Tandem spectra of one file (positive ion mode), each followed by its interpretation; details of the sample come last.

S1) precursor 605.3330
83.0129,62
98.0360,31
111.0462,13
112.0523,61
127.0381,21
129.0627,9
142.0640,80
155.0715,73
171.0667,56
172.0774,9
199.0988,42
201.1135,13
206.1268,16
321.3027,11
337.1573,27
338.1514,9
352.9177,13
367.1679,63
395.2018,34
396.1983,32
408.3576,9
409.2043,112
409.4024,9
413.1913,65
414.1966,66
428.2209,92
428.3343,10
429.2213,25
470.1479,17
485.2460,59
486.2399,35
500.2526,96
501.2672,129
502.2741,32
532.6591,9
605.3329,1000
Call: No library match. Formula: undetermined. Small ions: 155.0715 C8H11O3+, 83.0129 C4H3O2+. It comes off at 503 s.

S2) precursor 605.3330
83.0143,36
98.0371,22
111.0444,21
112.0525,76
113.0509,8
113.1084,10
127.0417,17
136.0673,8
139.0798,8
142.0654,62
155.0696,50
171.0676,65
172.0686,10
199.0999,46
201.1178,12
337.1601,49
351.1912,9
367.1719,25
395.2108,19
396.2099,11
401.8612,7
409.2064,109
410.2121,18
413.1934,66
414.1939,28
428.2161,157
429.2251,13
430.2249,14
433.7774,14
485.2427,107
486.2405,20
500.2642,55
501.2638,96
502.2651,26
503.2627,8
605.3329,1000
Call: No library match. Formula: undetermined. Small ions: 142.0654 C10H8N+, 113.1084 C6H13N2+. It comes off at 504 s.

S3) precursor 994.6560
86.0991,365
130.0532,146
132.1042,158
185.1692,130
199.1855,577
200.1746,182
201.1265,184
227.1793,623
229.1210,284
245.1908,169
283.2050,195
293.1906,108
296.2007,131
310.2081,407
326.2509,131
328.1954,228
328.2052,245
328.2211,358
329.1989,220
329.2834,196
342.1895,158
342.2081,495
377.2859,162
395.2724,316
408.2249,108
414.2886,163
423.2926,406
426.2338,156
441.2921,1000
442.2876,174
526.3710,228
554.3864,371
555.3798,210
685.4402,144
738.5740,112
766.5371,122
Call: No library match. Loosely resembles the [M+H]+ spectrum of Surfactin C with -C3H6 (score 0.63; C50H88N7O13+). Formula: undetermined. It comes off at 529 s.

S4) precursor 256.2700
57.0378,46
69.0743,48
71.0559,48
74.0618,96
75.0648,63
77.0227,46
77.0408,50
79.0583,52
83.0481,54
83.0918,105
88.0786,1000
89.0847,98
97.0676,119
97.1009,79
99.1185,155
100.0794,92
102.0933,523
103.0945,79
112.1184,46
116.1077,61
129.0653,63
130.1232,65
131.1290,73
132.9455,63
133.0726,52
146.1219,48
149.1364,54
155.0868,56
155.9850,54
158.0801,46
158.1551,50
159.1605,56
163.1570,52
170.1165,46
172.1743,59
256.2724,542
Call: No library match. Formula: undetermined. It comes off at 533 s.

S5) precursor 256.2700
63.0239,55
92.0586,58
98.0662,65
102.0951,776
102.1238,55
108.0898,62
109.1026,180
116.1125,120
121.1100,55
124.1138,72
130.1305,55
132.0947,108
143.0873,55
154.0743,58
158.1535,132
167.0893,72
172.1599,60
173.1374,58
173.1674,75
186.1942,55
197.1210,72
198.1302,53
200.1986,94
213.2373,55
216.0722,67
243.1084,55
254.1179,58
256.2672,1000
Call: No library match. Formula: undetermined. It comes off at 534 s.

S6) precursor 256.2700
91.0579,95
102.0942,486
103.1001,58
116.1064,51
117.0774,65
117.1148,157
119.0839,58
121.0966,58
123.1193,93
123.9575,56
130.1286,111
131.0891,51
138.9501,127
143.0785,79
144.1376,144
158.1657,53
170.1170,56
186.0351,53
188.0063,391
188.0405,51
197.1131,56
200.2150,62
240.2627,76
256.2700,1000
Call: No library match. Formula: undetermined. It comes off at 535 s.

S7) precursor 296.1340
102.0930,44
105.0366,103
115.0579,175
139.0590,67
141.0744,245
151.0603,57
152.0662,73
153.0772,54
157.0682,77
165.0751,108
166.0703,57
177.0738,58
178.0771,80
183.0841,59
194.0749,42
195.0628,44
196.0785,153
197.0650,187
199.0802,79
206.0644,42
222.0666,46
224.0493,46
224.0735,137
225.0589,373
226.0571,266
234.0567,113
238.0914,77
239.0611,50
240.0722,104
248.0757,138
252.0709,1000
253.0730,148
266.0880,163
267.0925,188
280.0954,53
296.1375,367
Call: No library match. Ranked ion formulas (unconfirmed): C15H22NO3S+ 0.25. It comes off at 542 s.

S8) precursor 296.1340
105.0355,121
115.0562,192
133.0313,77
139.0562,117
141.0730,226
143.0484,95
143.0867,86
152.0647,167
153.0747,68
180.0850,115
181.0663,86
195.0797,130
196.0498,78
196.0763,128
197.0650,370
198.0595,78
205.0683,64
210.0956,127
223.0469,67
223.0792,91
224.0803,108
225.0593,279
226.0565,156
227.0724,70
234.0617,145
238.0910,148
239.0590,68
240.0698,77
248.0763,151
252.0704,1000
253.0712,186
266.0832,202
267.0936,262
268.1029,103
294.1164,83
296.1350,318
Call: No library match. Ranked ion formulas (unconfirmed): C15H22NO3S+ 0.27. Precursor loses C2H4 to 268.1029. Small ions: 143.0867 C11H11+. It comes off at 542 s.

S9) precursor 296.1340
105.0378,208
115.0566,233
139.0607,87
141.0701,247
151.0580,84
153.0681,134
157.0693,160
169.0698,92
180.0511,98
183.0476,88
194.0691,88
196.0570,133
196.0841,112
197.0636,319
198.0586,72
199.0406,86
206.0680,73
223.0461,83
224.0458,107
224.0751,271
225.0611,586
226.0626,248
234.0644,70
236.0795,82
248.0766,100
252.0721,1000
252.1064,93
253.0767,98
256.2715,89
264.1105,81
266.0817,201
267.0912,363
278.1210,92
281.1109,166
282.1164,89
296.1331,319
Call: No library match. Formula: undetermined. It comes off at 543 s.

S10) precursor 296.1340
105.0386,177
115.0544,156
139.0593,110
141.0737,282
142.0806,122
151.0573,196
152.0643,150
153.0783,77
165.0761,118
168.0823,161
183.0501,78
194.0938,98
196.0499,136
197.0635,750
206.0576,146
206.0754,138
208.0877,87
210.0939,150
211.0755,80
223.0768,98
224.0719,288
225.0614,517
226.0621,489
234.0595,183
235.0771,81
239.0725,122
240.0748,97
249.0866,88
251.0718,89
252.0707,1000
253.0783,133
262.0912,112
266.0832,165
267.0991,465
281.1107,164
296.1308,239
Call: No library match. Ranked ion formulas (unconfirmed): C15H22NO3S+ 0.25. Small ions: 153.0783 C6H9N4O+. It comes off at 544 s.

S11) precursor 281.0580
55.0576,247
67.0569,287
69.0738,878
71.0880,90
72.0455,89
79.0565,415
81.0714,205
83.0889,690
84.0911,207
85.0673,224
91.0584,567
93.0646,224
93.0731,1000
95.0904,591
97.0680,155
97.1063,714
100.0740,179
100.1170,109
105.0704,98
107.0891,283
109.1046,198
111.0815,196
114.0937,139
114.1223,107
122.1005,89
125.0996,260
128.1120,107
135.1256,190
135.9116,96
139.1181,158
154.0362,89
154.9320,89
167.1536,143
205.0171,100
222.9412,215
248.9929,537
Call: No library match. Formula: undetermined. Small ions: 111.0815 C7H11O+, 105.0704 C8H9+, 72.0455 C3H6NO+. It comes off at 562 s.

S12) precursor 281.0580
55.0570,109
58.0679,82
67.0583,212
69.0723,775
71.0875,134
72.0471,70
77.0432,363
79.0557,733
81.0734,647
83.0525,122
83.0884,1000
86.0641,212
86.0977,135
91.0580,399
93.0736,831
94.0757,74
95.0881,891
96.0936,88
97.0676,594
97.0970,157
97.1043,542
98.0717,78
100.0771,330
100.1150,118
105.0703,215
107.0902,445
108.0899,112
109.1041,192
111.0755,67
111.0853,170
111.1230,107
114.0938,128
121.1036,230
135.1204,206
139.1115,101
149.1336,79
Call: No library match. Formula: undetermined. Small ions: 105.0703 C8H9+, 100.0771 C5H10NO+. It comes off at 563 s.

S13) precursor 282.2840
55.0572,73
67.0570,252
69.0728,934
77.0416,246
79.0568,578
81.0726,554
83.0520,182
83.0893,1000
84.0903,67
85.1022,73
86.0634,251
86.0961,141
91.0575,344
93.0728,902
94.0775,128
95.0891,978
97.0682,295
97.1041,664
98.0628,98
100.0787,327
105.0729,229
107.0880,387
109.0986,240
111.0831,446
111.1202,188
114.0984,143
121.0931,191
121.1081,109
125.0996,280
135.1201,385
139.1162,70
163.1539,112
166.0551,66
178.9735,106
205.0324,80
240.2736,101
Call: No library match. Formula: undetermined. Precursor loses C2H2O to 240.2736. It comes off at 564 s.

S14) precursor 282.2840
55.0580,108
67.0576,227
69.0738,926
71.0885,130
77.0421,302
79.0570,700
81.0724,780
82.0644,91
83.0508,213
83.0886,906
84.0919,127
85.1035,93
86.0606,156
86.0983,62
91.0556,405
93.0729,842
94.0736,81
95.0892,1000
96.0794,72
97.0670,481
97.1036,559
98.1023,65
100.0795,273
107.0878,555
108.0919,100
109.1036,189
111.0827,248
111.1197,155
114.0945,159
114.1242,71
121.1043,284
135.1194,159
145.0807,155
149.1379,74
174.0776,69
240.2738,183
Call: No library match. Formula: undetermined. Precursor loses C2H2O to 240.2738. It comes off at 564 s.

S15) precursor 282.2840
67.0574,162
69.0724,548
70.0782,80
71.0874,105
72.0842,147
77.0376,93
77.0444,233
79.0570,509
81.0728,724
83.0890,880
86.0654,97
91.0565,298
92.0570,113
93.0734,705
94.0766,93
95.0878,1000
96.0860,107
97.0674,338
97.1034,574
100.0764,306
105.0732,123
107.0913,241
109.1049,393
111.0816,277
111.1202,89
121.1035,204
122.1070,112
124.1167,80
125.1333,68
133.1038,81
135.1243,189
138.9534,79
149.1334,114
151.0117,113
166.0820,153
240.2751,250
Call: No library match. Formula: undetermined. It comes off at 566 s.

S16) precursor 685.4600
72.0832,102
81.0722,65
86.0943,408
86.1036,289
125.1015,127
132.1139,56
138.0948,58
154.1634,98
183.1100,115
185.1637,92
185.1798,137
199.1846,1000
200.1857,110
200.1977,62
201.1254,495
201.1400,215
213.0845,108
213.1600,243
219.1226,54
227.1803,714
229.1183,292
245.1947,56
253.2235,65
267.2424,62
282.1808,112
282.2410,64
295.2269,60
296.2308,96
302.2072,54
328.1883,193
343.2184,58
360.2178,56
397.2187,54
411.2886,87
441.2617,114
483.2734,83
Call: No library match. Formula: undetermined. Small ions: 132.1139 C5H14N3O+. It comes off at 566 s.

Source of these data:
Organism or sample type: Bacillus velezensis
MS platform: Xevo G2 Q-Tof
Preparation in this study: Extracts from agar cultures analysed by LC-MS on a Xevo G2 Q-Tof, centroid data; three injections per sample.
Treatment: monoculture (no co-culture partner)
Medium: LB
Study: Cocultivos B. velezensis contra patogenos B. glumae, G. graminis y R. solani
Tags: coculture
MassIVE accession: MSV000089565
